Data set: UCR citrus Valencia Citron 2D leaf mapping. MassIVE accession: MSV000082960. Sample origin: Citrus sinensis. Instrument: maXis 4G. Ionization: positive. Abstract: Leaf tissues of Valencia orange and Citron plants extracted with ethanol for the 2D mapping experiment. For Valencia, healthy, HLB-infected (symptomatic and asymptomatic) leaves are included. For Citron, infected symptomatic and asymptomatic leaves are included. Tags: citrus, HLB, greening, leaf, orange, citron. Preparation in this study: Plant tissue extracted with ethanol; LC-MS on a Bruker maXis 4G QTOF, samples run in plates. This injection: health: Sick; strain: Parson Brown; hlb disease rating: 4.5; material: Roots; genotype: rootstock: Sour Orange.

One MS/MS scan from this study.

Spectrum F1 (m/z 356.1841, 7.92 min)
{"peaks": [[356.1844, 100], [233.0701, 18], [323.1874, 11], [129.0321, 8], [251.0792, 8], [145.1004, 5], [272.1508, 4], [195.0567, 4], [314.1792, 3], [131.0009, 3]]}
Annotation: Ion formula probably C19H27NNaO4+. This ion alone may not settle the call.
